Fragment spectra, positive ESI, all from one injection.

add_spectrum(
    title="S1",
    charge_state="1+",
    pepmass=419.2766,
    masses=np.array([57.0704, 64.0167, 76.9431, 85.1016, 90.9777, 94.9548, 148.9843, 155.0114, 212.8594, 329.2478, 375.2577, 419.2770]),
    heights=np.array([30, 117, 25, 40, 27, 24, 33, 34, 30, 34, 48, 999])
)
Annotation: Best ion formula, uncertain: C23H40NaO5+. This ion alone may not settle the call. It comes off at 5.3 min.

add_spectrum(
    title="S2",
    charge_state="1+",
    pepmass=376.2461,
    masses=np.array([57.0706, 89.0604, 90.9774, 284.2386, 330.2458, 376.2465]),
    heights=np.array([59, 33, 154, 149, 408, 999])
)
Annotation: Not annotated. It comes off at 5.4 min.

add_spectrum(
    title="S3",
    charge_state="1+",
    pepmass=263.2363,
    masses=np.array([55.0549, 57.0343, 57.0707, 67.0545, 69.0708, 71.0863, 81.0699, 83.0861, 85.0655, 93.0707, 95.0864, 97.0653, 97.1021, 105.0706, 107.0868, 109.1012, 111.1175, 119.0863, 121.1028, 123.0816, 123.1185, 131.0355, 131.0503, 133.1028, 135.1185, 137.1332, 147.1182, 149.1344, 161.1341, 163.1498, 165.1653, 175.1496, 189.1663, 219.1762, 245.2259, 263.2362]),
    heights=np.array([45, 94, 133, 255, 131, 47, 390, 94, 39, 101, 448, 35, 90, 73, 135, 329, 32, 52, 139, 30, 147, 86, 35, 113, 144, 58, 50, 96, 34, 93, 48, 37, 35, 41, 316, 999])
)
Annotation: Neutral losses: H2O to 245.2259. The ion is C18H31O+. It comes off at 5.4 min.

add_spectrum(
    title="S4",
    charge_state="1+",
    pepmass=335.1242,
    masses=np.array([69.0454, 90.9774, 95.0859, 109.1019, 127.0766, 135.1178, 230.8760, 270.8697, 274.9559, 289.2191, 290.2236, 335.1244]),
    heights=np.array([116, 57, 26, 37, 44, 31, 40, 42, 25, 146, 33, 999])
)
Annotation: The ion is C19H20NaO4+. This ion alone may not settle the call. It comes off at 5.3 min.

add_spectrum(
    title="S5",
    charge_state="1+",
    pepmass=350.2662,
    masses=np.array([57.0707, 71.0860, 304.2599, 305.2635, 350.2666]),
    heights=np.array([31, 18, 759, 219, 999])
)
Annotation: Neutral losses: CH2O2 to 304.2599. Likely formula C19H37NO3 ([M+Na]+, ion C19H37NNaO3+). This ion alone may not settle the call. It comes off at 5.4 min.

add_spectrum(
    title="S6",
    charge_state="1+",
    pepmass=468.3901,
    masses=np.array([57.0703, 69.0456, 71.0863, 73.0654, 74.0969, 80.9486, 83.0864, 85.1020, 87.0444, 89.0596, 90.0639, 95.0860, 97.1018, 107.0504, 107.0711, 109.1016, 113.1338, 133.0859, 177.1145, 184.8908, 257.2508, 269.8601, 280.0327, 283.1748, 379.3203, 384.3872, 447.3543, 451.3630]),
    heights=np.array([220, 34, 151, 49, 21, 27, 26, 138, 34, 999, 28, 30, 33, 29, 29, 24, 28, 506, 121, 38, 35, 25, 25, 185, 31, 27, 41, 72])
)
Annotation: Fragments: 451.3630 C24H51O7+, 283.1748 C12H27O7+, 85.1020 C6H13+, 73.0654 C4H9O+, 71.0863 C5H11+, 57.0703 C4H9+. Tentatively Hexaethylene glycol monododecyl ether, CCCCCCCCCCCCOCCOCCOCCOCCOCCOCCO or a related isomer (C24H50O7, [M+NH4]+). It comes off at 5.4 min.
Chance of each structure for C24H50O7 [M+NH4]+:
- Hexaethylene glycol monododecyl ether, CCCCCCCCCCCCOCCOCCOCCOCCOCCOCCO: 0.56
- not listed: 0.44

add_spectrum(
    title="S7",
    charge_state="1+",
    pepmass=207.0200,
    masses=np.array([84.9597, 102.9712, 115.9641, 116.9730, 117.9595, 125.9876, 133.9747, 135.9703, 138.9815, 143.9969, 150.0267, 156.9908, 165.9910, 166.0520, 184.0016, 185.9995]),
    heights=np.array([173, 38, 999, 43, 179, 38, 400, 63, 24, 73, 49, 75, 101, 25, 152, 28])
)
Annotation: Reads as inorganic or metal-containing ion. It comes off at 5.4 min.

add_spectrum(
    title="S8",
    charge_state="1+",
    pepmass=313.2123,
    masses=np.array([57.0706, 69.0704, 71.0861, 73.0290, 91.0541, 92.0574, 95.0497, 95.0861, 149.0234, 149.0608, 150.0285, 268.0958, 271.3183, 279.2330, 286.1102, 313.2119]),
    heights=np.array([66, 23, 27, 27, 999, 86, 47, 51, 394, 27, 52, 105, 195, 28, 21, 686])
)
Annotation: No annotation. It comes off at 5.4 min.

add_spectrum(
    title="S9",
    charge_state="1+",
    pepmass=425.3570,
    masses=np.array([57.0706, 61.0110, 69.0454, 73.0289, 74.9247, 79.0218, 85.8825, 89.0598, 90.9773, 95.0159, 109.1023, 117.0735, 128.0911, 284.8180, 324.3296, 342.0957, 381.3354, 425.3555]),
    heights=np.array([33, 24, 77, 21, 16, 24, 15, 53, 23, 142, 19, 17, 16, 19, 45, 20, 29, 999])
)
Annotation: No annotation. It comes off at 5.4 min.

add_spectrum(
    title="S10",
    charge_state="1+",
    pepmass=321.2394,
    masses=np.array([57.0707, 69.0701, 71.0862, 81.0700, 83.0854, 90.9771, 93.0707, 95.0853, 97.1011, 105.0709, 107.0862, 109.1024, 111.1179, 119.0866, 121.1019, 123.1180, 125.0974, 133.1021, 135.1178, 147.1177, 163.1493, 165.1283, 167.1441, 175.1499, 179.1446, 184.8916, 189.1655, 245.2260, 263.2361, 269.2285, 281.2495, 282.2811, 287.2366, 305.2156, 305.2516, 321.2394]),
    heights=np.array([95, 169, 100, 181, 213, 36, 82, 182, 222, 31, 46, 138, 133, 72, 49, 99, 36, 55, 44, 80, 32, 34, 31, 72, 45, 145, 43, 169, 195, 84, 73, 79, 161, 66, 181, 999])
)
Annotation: Likely formula C18H34O3 ([M+Na]+, ion C18H34NaO3+). This ion alone may not settle the call. It comes off at 5.4 min.

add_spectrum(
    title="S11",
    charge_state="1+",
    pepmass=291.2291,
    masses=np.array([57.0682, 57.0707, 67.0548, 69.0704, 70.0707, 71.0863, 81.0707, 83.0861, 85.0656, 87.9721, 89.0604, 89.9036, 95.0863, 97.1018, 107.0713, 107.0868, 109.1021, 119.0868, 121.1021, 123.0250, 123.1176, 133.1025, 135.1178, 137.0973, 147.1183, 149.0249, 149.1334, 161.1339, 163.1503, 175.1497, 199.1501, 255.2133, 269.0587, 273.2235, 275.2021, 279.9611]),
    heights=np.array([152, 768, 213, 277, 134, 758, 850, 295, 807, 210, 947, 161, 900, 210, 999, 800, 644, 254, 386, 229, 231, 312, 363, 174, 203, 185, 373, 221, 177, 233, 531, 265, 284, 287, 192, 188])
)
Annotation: Not annotated. It comes off at 5.4 min.

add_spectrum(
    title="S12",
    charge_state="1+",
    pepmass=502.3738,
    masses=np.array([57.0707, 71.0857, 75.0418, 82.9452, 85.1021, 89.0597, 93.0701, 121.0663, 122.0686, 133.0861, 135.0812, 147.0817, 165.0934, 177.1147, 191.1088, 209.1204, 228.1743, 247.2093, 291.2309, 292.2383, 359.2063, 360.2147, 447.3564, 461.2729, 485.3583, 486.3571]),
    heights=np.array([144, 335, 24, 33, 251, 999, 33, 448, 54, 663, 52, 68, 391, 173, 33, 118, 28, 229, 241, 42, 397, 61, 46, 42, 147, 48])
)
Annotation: Main product ions: 359.2063 C18H31O7+, 71.0857 C5H11+. Tentatively CCCCCCCCCc1ccc(OCCOCCOCCOCCOCCOCCO)cc1 or a related isomer (C27H48O7, [M+NH4]+). It comes off at 5.3 min.
Chance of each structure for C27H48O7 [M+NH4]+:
- CCCCCCC(C)(C)c1ccc(OCCOCCOCCOCCOCCOCCO)cc1: 0.21
- CCCCCCCCCc1ccc(OCCOCCOCCOCCOCCOCCO)cc1: 0.14
- not listed: 0.65

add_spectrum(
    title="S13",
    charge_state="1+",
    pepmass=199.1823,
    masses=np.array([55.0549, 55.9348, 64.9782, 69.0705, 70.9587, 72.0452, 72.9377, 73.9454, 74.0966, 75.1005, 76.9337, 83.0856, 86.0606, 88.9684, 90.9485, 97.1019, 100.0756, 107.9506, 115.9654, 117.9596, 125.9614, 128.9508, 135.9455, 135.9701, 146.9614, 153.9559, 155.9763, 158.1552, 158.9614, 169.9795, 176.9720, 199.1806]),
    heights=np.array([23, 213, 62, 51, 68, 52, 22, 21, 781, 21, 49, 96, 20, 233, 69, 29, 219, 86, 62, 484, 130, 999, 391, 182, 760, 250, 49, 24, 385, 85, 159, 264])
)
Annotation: Unknown. It comes off at 5.3 min.

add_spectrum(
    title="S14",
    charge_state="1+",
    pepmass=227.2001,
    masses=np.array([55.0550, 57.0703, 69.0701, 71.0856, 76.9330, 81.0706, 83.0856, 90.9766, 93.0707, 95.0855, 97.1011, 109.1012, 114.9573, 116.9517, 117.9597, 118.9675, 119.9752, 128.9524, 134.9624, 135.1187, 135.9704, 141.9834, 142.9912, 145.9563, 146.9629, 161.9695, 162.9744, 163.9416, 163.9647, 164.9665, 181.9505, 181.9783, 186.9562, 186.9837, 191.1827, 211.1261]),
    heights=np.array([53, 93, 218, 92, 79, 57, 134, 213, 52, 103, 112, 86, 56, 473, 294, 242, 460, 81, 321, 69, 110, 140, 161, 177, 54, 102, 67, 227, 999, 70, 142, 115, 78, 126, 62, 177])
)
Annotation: Assigned ions: 97.1011 C7H13+, 95.0855 C7H11+, 83.0856 C6H11+, 69.0701 C5H9+. Likely formula C14H26O2 ([M+H]+, ion C14H27O2+). Some main peaks are unassigned, so the spectrum may be mixed. It comes off at 5.4 min.

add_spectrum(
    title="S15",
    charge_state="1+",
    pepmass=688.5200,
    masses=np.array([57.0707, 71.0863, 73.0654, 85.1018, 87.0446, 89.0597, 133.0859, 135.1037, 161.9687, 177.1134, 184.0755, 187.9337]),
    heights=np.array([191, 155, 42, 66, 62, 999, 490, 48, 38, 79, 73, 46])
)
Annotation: Assigned ions: 133.0859 C6H13O3+, 89.0597 C4H9O2+, 71.0863 C5H11+, 57.0707 C4H9+. Tentatively CCCCCCCCCCCCOCCOCCOCCOCCOCCOCCOCCOCCOCCOCCOCCO or a related isomer (C34H70O12, [M+NH4]+). It comes off at 5.4 min.
Chance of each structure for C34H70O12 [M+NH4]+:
- CCCCCCCCCCCCOCCOCCOCCOCCOCCOCCOCCOCCOCCOCCOCCO: 0.56
- not listed: 0.44

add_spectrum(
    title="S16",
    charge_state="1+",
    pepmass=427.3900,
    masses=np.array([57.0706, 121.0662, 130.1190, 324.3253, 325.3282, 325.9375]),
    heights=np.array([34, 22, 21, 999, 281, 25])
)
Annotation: Tentatively carboxymethyl-dimethyl-[3-(octadecanoylamino)propyl]azanium, CCCCCCCCCCCCCCCCCC(=O)NCCC[N+](C)(C)CC(=O)[O-] or a related isomer (C25H50N2O3, [M+H]+). It comes off at 5.3 min.
Chance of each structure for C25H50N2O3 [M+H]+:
- carboxymethyl-dimethyl-[3-(octadecanoylamino)propyl]azanium, CCCCCCCCCCCCCCCCCC(=O)NCCC[N+](C)(C)CC(=O)[O-]: 0.53
- CC(C)CCCCCCCCCCCCCCC(=O)NCCC[N+](C)(C)CC(=O)[O-]: 0.04
- not listed: 0.43

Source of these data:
Mass spectrometer: Q Exactive
Sample: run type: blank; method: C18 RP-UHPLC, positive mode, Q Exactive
Project: ONR HumanStudy
Tags: Sleep
MassIVE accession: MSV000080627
